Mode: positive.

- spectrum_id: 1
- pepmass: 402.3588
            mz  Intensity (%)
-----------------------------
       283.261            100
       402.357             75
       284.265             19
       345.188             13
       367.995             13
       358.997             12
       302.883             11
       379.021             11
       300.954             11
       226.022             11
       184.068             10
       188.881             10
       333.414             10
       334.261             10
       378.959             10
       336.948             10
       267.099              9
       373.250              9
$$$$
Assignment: Best ion formula, uncertain: C23H48NO4+. This scan alone may not settle the call. RT 570 s.

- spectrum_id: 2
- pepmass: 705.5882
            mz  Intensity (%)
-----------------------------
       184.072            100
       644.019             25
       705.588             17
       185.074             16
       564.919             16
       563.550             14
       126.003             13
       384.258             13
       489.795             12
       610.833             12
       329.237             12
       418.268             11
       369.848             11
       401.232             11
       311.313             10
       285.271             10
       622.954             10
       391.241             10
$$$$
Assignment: Tentatively the lipid SM 34:0;O2 (C39H81N2O6P, [M+H]+). Confidence 0.58. RT 644 s.
Assigned peaks: 705.588: C39H82N2O6P+ (precursor); 563.550: C36H71N2O2+; 184.072: C5H15NO4P+

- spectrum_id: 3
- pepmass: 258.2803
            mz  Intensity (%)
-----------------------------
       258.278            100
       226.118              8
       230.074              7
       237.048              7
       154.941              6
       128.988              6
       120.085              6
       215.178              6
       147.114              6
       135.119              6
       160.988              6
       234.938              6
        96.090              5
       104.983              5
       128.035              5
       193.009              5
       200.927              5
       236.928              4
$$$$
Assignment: Best ion formula, uncertain: C16H36NO+. This scan alone may not settle the call. RT 560 s.

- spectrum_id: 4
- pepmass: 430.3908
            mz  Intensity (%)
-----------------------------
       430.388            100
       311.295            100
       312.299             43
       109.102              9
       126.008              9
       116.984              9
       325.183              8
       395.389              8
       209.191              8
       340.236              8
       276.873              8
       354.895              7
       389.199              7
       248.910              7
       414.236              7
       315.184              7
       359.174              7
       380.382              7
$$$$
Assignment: Best ion formula, uncertain: C25H52NO4+. Confidence 0.60. RT 631 s.
Assigned peaks: 430.388: C25H52NO4+ (precursor); 311.295: C20H39O2+; 209.191: C14H25O+; 109.102: C8H13+

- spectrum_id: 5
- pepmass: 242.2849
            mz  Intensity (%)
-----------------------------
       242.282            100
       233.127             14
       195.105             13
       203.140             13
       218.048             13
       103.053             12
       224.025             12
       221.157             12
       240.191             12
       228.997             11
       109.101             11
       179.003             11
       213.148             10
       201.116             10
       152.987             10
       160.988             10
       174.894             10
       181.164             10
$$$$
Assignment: Best ion formula, uncertain: C16H36N+. This scan alone may not settle the call. RT 554 s.

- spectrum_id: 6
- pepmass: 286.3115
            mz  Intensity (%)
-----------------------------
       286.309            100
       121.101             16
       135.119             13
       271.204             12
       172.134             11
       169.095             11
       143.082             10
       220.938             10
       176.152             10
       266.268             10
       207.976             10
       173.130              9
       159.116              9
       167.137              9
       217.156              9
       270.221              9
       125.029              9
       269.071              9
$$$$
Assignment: Best ion formula, uncertain: C18H40NO+. This scan alone may not settle the call. RT 614 s.

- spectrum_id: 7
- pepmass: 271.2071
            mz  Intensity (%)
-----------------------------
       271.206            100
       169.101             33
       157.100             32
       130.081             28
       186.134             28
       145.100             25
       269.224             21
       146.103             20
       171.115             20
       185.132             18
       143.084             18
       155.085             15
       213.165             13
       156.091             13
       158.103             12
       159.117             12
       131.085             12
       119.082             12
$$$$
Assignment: Best ion formula, uncertain: C19H27O+. Confidence 0.84. RT 680 s.
Assigned peaks: 271.206: C19H27O+ (precursor); 213.165: C16H21+ (loss of C3H6O); 185.132: C14H17+ (loss of C5H10O); 171.115: C13H15+; 169.101: C13H13+; 159.117: C12H15+; 157.100: C12H13+; 155.085: C12H11+; 145.100: C11H13+; 143.084: C11H11+

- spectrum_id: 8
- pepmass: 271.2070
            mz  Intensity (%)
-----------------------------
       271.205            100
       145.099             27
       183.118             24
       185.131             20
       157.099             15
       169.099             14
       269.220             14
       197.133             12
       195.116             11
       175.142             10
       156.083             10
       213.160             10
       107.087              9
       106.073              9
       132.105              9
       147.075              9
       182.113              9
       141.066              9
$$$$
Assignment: Best ion formula, uncertain: C19H27O+. This scan alone may not settle the call. RT 677 s.

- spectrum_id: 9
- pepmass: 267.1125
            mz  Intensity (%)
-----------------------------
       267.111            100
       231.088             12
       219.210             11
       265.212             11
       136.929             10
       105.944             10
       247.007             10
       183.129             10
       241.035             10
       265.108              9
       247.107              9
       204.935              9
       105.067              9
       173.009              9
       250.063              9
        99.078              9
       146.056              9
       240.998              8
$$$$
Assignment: Composition C14H16N2NaO2+; not identified further. This ion alone may not settle the call. RT 227 s.

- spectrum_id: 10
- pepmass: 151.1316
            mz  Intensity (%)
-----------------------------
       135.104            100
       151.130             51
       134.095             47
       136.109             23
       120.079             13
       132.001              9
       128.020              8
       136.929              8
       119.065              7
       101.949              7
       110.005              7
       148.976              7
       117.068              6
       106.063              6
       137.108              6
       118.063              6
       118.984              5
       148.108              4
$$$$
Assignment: Best ion formula, uncertain: C10H16N+. What was isolated is the M+1 isotope of that ion. Confidence 0.70. RT 305 s.

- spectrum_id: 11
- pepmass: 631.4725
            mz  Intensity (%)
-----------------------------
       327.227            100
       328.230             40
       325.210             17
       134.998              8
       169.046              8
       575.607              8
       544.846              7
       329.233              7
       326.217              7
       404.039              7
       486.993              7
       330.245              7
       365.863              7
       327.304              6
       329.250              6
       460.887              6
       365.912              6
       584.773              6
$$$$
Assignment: Best ion formula, uncertain: C40H64NaO4+. This scan alone may not settle the call. Confidence 0.70. RT 624 s.
Assigned peaks: 329.250: C22H33O2+; 325.210: C20H30NaO2+; 169.046: C6H10NaO4+

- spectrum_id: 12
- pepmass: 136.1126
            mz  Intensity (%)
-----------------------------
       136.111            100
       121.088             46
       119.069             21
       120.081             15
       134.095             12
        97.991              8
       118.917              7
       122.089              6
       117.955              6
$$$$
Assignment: Composition C9H14N+; not identified further. This scan alone may not settle the call. Confidence 0.98. RT 567 s.
Assigned peaks: 136.111: C9H14N+ (precursor); 120.081: C8H10N+ (loss of CH4)

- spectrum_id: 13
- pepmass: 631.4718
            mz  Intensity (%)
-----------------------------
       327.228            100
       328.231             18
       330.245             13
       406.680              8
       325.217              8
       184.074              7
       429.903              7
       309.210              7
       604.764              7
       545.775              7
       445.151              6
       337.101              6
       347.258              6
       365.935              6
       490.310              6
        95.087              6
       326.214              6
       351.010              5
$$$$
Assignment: Best ion formula, uncertain: C40H64NaO4+. This scan alone may not settle the call. Confidence 0.68. RT 635 s.

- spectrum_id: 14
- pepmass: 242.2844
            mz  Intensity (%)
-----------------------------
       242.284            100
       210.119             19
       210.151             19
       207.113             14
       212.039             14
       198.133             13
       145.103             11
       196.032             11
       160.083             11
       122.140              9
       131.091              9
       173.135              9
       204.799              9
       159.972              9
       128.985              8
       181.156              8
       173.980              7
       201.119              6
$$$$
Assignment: Best ion formula, uncertain: C16H36N+. This scan alone may not settle the call. RT 552 s.

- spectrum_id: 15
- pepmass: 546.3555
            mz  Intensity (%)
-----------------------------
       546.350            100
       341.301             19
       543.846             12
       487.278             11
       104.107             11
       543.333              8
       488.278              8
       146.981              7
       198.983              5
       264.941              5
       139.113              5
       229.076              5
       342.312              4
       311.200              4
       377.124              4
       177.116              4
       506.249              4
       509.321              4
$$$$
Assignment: Tentatively the lipid LPC 18:0 or its isomer PC O-18:0 (C26H54NO7P, [M+Na]+). Confidence 0.57. RT 607 s.
Assigned peaks: 488.278: C22H44NNaO7P+ (loss of C4H10); 487.278: C23H45NaO7P+ (loss of C3H9N); 341.301: C21H41O3+; 311.200: C14H32O5P+; 146.981: C2H5NaO4P+; 139.113: C9H15O+; 104.107: C5H14NO+

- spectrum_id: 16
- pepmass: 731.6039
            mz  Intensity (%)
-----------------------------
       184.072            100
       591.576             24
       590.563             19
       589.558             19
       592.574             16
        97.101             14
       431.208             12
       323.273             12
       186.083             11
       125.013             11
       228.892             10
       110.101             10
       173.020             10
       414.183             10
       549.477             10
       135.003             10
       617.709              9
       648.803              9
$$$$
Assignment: Best ion formula, uncertain: C41H84N2O6P+. This scan alone may not settle the call. Confidence 0.68. RT 703 s.
Assigned peaks: 590.563: C35H77NO3P+; 184.072: C5H15NO4P+; 97.101: C7H13+

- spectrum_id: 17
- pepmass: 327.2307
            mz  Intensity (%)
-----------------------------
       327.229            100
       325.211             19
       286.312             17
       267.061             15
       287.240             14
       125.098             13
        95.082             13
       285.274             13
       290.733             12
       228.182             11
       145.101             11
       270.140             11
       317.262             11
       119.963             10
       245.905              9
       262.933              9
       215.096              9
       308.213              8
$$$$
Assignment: Best ion formula, uncertain: C20H32NaO2+. This ion alone may not settle the call. RT 665 s.

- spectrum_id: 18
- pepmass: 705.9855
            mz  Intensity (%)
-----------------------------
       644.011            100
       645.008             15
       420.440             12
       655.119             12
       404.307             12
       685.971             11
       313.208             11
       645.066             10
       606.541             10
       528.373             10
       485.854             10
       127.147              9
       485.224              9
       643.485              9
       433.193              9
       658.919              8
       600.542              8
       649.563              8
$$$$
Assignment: Precursor loses HF to 685.971. Fragments with one fitting formula: 127.147 C9H19+. No formula scored well. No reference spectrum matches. RT 308 s.

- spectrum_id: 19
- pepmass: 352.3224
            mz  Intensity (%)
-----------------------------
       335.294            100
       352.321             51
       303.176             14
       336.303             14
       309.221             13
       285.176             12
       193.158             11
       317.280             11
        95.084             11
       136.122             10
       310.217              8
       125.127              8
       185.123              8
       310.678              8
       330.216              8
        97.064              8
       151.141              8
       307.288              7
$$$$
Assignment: Best ion formula, uncertain: C22H42NO2+. Confidence 0.73. RT 672 s.
Assigned peaks: 352.321: C22H42NO2+ (precursor); 335.294: C22H39O2+ (loss of NH3); 317.280: C22H37O+ (loss of H2O + NH3); 193.158: C13H21O+; 97.064: C6H9O+; 95.084: C7H11+

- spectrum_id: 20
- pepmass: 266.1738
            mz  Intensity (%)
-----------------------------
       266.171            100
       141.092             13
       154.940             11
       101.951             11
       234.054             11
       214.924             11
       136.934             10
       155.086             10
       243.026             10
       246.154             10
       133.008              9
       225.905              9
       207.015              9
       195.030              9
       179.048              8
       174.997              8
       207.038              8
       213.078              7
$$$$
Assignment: Composition C13H25NNaO3+; not identified further. This ion alone may not settle the call. RT 363 s.

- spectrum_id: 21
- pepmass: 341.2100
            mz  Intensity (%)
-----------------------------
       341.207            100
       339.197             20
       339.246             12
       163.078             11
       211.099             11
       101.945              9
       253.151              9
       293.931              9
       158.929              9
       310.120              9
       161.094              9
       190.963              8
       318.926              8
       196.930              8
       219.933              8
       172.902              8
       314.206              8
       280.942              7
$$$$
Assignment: Best ion formula, uncertain: C22H29O3+. This scan alone may not settle the call. RT 550 s.

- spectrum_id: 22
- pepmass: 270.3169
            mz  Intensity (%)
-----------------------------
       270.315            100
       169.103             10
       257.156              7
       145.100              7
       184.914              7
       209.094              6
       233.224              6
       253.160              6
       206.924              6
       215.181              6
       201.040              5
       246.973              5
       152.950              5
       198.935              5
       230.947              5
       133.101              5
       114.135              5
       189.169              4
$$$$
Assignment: Best ion formula, uncertain: C18H40N+. RT 614 s.

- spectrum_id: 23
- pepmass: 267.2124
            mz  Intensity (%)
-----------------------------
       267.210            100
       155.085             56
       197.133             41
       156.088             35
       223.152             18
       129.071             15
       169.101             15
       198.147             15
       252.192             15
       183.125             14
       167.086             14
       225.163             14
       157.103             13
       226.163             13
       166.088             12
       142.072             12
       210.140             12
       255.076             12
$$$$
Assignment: Best ion formula, uncertain: C20H27+. RT 625 s.

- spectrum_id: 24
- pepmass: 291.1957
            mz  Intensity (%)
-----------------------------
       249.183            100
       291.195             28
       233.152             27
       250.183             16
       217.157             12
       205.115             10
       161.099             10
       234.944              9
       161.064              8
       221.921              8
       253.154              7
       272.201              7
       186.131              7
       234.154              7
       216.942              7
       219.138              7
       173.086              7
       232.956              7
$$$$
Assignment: Best ion formula, uncertain: C18H27O3+. Confidence 0.87. RT 526 s.
Assigned peaks: 291.195: C18H27O3+ (precursor); 249.183: C16H25O2+ (loss of C2H2O); 233.152: C15H21O2+ (loss of C3H6O); 219.138: C14H19O2+ (loss of C4H8O); 217.157: C15H21O+ (loss of C3H6O2)

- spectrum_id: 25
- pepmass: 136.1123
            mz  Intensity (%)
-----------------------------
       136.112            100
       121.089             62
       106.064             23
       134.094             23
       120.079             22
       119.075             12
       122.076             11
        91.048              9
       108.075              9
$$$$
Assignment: Composition C9H14N+; not identified further. This scan alone may not settle the call. Confidence 0.98. RT 662 s.
Assigned peaks: 136.112: C9H14N+ (precursor); 120.079: C8H10N+ (loss of CH4); 106.064: C7H8N+ (loss of C2H6)

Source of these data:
Organism: Veillonella sp. 6127
MS platform: maXis
Material: biofilm extract
Study: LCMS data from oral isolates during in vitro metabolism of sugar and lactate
